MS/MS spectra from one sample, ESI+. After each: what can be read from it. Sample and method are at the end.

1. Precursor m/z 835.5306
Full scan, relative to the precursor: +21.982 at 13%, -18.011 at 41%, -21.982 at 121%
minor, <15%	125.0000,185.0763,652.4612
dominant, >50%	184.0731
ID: Ion C46H77NO10P+, likely [M+H]+ of C46H76NO10P; structure open. The selected precursor is its M+1 isotope peak. Retention time: 4.8 min. CE 30.

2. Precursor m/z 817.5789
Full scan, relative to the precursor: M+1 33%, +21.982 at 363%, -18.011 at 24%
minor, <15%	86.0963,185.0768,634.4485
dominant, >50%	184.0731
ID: Likely the lipid PC 36:3;O2 (C44H82NO10P, [M+H]+). The selected precursor is its M+1 isotope peak. Retention time: 4.9 min. CE 30.

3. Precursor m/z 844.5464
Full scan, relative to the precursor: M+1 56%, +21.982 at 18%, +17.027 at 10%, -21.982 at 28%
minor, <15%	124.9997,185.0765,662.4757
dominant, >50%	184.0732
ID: Best ion formula, uncertain: C46H80NNaO9P+. Another ion of the same compound would help confirm this. Retention time: 4.9 min. CE 30.

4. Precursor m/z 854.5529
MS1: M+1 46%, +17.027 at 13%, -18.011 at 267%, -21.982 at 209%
minor, <15%	185.0770,583.3999,671.4797,707.3936,795.4732,854.5599 [C46H81NO11P+ (precursor)]
dominant, >50%	184.0732 [C5H15NO4P+]
ID: Best ion formula, uncertain: C46H81NO11P+. Retention time: 4.9 min. CE 30.

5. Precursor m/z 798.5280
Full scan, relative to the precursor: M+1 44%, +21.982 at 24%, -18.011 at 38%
minor, <15%	86.0962 [C5H12N+]
dominant, >50%	184.0733 [C5H15NO4P+]
ID: Best ion formula, uncertain: C43H77NO10P+. Retention time: 4.9 min. CE 30.

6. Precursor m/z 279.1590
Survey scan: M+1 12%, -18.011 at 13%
minor, <15%	52.0702,55.0542 [C4H7+],57.0698 [C4H9+],97.1010 [C7H13+],121.9985
dominant, >50%	149.0231 [C8H5O3+]
ID: Ion C16H23O4+, likely [M+H]+ of C16H22O4; structure open. Class: Benzene and substituted derivatives. Retention time: 4.9 min. CE 30.
Candidates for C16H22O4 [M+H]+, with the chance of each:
- Dibutyl phthalate, CCCCOC(=O)c1ccccc1C(=O)OCCCC 0.30
- Diisobutyl phthalate, CC(C)COC(=O)c1ccccc1C(=O)OCC(C)C 0.08
- none of these 0.62

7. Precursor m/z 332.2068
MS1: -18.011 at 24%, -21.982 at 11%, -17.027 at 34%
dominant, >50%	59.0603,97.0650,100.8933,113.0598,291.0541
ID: Best ion formula, uncertain: C16H30NO6+. Another ion of the same compound would help confirm this. Much of the strong signal is not assigned to this ion. Retention time: 4.9 min. CE 30.

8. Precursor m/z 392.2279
minor, <15%	57.0698 [C4H9+],71.0854 [C5H11+],72.0889,88.1122,97.0645,113.0594,167.0335 [C8H7O4+],168.0376
intermediate, 15-50%	150.0265
dominant, >50%	149.0231 [C8H5O3+]
ID: Best ion formula, uncertain: C18H34NO8+. The call may need more than this one scan. The spectrum may be mixed. Retention time: 4.9 min. CE 30.

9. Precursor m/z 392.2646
minor, <15%	57.0699 [C4H9+],71.0855 [C5H11+],72.0888,88.1120,167.0343 [C8H7O4+],168.0377
intermediate, 15-50%	150.0265
dominant, >50%	149.0231 [C8H5O3+]
ID: Best ion formula, uncertain: C19H38NO7+. Another ion of the same compound would help confirm this. The spectrum may be mixed. Retention time: 4.8 min. CE 30.

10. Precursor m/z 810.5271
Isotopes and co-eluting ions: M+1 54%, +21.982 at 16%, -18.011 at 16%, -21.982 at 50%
minor, <15%	86.0962 [C5H12N+],185.0776,339.2883,393.3017,627.4613
dominant, >50%	184.0732 [C5H15NO4P+]
ID: Ion C44H77NO10P+, likely [M+H]+ of C44H76NO10P; structure open. Class: Glycerophospholipids. Retention time: 4.9 min. CE 30.
Candidates, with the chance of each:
- CCCCCCCCCCCCCCCC(=O)OCC(COP(=O)([O-])OCC[N+](C)(C)C)OC(=O)CCCC=CCC1C=CC(=O)C1=CC1OC1CCCCC as [M+H]+ 0.04
- CCCCCC=CC=CC(=O)CCCCCCCC(=O)OC(COC(=O)CCCCCCCCc1oc(CCC)c(C)c1C)COP(=O)(O)OCC[N+](C)(C)C as [M+H]+ 0.03
- CCC=CCC(O)C=CC=CCCCCCCCC(=O)OC(COC(=O)CCCCCCCCc1oc(CCC)c(C)c1C)COP(=O)(O)OCC[N+](C)(C)C as [M+H]+ 0.03
- CCC=CCC(O)C=CC=CCCCCCCCC(=O)OCC(COP(=O)(O)OCC[N+](C)(C)C)OC(=O)CCCCCCCCc1oc(CCC)c(C)c1C as [M+H]+ 0.03
- none of these 0.87

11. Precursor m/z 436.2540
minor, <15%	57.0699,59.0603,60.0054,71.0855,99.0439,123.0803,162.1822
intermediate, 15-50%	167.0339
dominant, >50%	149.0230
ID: Fragments with one fitting formula: 71.0855 C5H11+, 57.0699 C4H9+. No confident formula. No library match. The spectrum may be mixed. Retention time: 4.9 min. CE 30.

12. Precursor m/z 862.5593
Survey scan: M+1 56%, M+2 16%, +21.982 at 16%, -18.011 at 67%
minor, <15%	124.9998,185.0762,679.4594
dominant, >50%	184.0732 [C5H15NO4P+]
ID: Best ion formula, uncertain: C48H81NO10P+. Class: Glycerophospholipids. Retention time: 4.9 min. CE 30.
Candidates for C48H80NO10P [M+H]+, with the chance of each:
- CCCCCC=CCC=CCC=CC=CC(=O)CCCC(=O)OC(COC(=O)CCCCCCCCc1oc(CCCCC)c(C)c1C)COP(=O)([O-])OCC[N+](C)(C)C 0.04
- CCCCCC=CCC=CCC=CC=CC(=O)CCCC(=O)OC(COC(=O)CCCCCCCCCCc1oc(CCC)c(C)c1C)COP(=O)([O-])OCC[N+](C)(C)C 0.04
- CCC=CC(O)CC=CC=CCC=CCC=CCCCC(=O)OC(COC(=O)CCCCCCCCc1oc(CCCCC)c(C)c1C)COP(=O)([O-])OCC[N+](C)(C)C 0.03
- CCCCCC=CCC=CCC=CC=CC(=O)CCCC(=O)OCC(COP(=O)([O-])OCC[N+](C)(C)C)OC(=O)CCCCCCCCc1oc(CCCCC)c(C)c1C 0.03
- none of these 0.86

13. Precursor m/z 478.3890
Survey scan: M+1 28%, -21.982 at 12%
minor, <15%	59.0604,99.0433 [C5H7O2+],307.2027,339.8030,436.2216
dominant, >50%	88.1118 [C5H14N+]
ID: Best ion formula, uncertain: C29H52NO4+. Retention time: 4.9 min. CE 30.

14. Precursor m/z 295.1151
minor, <15%	193.1221 [C12H17O2+],216.2122
intermediate, 15-50%	207.0986 [C10H16NaO3+]
dominant, >50%	295.1150 [C13H20NaO6+ (precursor)]
ID: Best ion formula, uncertain: C13H20NaO6+. The spectrum may be mixed. Retention time: 4.9 min. CE 30.
Candidates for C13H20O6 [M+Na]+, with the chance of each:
- tensyuic acid D, C=C(C(=O)O)C(CCCCCC(=O)OC)C(=O)OC 0.10
- none of these 0.90

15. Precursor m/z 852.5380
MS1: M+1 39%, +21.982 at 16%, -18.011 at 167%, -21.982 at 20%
minor, <15%	124.9997,185.0771,665.4474,669.4766,793.4719,852.5482
dominant, >50%	184.0732 [C5H15NO4P+]
ID: Best ion formula, uncertain: C46H79NO11P+. Class: Glycerophospholipids. Retention time: 4.9 min. CE 30.

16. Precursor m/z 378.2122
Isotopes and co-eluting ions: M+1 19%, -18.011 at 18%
intermediate, 15-50%	82.9753,85.0647 [C5H9O+],139.0988,261.0403
dominant, >50%	57.0334 [C3H5O+],59.0604,97.0648 [C6H9O+],99.0435 [C5H7O2+],113.0595 [C6H9O2+]
ID: The ion is C17H32NO8+. A better scan would help confirm this. Retention time: 4.9 min. CE 30.

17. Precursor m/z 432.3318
intermediate, 15-50%	59.0603,70.0295,109.1010 [C8H13+],119.0856 [C9H11+],136.0590,297.6811
dominant, >50%	88.1119,159.0651 [C7H11O4+],355.2853
ID: The ion is C23H46NO6+. A better scan would help confirm this. The spectrum may be mixed. Retention time: 4.8 min. CE 30.

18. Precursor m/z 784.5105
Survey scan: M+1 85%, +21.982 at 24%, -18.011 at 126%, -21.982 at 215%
minor, <15%	86.0966 [C5H12N+],125.0001,184.0521,185.0771,513.3561,660.4722
dominant, >50%	184.0732
ID: Best ion formula, uncertain: C40H76NNaO10P+. Class: Glycerophospholipids. Another ion of the same compound would help confirm this. Retention time: 4.9 min. CE 30.

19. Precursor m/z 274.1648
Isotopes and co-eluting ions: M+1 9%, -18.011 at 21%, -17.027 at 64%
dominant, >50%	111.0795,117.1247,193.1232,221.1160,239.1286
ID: The ion is C13H24NO5+. A better scan would help confirm this. Retention time: 4.9 min. CE 30.

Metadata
Organism: Caenorhabditis elegans
Mass spectrometer: Thermo Orbitrap ID-X Tribrid
Time: day 1 adult
Medium: NGM plates with OP50, 51 mM NaCl
Material: whole worms (day 1 adults)
Method: positive mode lipidomics, C18
Genotype: wild type
Sample metadata: sample source: C.Elegans tissue
Dataset: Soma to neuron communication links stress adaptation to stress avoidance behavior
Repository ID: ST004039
